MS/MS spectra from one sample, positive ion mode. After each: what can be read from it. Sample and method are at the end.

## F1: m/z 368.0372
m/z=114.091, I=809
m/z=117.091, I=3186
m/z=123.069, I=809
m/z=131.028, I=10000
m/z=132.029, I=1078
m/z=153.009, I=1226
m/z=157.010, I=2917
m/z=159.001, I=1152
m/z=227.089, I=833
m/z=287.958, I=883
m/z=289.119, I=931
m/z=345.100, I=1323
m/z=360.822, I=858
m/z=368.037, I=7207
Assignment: Ion C14H14N3O5S2+, likely [M+H]+ of C14H13N3O5S2; structure open. Elutes at 234 s.
Candidates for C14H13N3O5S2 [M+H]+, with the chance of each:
5'-hydroxymethyl-5'-desmethylmeloxicam, CN1C(C(=O)Nc2ncc(CO)s2)=C(O)c2ccccc2S1(=O)=O: 30%
CN1C(C(=O)Nc2ncc(CO)s2)C(=O)c2ccccc2S1(=O)=O (in silico): 8%
something else: 62%
Assigned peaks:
m/z 368.037 precursor
m/z 131.028 C4H7N2OS+

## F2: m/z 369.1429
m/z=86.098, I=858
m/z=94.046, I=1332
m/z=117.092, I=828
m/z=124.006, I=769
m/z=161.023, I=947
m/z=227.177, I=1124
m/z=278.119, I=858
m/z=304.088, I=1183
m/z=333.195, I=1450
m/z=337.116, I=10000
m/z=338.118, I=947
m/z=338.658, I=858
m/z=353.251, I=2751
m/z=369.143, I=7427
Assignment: Precursor loses CH4O to 337.116. Formula: undetermined. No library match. Elutes at 241 s.

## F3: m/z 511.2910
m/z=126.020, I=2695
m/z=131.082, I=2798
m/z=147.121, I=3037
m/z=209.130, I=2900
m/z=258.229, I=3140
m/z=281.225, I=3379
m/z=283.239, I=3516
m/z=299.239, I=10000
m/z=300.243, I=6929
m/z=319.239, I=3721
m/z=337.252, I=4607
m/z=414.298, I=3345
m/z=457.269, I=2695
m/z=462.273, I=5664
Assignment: Ion formula probably C27H43O9+. The call may need more than this one scan. Much of the strong signal is not assigned to this ion. Elutes at 244 s.

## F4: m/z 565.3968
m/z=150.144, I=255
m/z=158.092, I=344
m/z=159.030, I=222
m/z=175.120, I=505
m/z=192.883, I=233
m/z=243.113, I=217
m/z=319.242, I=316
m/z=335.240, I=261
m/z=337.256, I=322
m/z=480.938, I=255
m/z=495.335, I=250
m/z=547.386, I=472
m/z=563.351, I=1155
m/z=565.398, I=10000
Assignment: Precursor loses H2O to 547.386. Low-mass fragments fit 158.092 C6H12N3O2+. Formula: undetermined. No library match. Elutes at 246 s.

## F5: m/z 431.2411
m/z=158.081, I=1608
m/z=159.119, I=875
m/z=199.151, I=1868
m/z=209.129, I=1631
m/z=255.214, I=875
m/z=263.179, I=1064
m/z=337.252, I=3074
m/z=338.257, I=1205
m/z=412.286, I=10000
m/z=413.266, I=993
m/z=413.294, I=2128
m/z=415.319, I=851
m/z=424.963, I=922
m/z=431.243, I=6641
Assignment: Low-mass fragments fit 158.081 C7H12NO3+. Formula: undetermined. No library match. Elutes at 267 s.

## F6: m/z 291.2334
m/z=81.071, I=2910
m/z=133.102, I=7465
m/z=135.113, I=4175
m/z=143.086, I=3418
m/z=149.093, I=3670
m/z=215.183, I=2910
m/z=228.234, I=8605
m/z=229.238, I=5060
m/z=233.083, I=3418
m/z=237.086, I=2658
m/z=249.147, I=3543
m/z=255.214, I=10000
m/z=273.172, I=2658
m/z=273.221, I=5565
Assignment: Low-mass fragments fit 133.102 C10H13+. Formula: undetermined. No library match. Elutes at 267 s.

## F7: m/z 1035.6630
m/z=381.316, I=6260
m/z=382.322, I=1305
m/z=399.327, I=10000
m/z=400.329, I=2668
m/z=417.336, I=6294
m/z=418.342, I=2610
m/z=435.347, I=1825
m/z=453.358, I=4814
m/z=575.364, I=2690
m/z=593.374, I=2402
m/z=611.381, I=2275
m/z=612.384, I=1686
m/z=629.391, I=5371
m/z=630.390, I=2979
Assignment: Ion formula probably C56H92N4NaO12+. This ion alone may not settle the call. Elutes at 272 s.
Assigned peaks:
m/z 418.342 C25H44N3O2+
m/z 417.336 C27H45O3+
m/z 399.327 C27H43O2+
m/z 381.316 C27H41O+

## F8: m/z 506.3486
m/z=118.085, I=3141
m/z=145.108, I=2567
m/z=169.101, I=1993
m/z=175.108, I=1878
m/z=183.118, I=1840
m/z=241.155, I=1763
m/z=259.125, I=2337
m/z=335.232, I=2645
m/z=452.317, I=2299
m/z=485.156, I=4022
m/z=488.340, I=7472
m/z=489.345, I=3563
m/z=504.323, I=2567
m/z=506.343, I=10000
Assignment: Precursor loses 3 H2O to 452.317. Low-mass fragments fit 169.101 C13H13+, 145.108 C5H13N4O+. Formula: undetermined. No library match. Elutes at 276 s.

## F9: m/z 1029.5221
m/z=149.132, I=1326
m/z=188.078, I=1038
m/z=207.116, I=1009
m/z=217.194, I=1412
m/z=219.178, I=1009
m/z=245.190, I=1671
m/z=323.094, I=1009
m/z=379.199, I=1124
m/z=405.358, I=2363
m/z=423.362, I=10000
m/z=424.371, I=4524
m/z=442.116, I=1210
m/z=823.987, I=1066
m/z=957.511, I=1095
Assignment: Low-mass fragments fit 149.132 C11H17+. Formula: undetermined. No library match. Elutes at 279 s.

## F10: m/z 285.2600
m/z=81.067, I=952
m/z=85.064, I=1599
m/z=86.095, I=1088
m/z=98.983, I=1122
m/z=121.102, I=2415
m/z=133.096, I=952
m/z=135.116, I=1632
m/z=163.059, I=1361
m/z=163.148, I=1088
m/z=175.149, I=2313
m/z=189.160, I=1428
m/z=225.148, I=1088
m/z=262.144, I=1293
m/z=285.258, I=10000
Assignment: Formula: undetermined. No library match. Elutes at 281 s.

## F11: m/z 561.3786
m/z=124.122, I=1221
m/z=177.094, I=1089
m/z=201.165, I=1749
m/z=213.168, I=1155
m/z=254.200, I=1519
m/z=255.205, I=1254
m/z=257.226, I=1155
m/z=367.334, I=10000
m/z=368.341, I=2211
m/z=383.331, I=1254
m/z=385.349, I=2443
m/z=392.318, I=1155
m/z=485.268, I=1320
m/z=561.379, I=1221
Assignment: Ion C33H53O7+, likely [M+H]+ of C33H52O7; structure open. Elutes at 331 s.

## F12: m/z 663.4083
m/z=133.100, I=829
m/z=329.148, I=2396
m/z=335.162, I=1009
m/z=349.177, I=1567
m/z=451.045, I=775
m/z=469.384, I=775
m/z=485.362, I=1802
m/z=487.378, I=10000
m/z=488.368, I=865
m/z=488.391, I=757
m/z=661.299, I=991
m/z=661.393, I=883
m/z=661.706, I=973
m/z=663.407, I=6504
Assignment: Ion formula probably C35H60NaO10+. Elutes at 334 s.
Assigned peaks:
m/z 663.407 precursor
m/z 487.378 C31H51O4+ (loss of C4H9NaO6)
m/z 485.362 C31H49O4+ (loss of C4H11NaO6)

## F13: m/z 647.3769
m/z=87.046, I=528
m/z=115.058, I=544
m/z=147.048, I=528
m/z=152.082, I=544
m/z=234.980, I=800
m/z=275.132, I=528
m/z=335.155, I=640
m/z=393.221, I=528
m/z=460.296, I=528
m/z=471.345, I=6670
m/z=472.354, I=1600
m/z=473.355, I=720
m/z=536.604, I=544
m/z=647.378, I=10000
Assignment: Ion formula probably C34H56NaO10+. Elutes at 340 s.
Assigned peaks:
m/z 647.378 precursor
m/z 472.354 C30H48O4+•
m/z 471.345 C28H48NaO4+ (loss of C6H8O6)

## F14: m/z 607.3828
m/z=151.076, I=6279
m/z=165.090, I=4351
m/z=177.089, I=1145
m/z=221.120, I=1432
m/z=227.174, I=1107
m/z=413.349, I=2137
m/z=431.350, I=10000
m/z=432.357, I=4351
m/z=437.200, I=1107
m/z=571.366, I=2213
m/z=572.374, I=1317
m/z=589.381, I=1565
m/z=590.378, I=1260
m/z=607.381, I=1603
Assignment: Precursor loses C6H8O6 to 431.350. Low-mass fragments fit 151.076 C9H11O2+. Formula: undetermined. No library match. Elutes at 340 s.

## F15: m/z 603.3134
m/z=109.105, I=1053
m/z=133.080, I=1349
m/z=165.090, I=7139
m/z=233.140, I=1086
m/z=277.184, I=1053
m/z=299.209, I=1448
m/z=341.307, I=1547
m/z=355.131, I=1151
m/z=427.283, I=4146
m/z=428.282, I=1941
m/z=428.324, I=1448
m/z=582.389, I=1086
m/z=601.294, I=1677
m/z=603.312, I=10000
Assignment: Precursor loses C6H8O6 to 427.283. Formula: undetermined. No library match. Elutes at 345 s.

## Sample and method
Source: Homo sapiens
Acquired on: maXis
Study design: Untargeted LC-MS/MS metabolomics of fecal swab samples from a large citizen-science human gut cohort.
Material: feces
Extract: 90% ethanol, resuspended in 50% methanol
Clinical group: unhealthy (not otherwise specified)
Data set: AmericanGut3K dataset
Keywords: Fecal
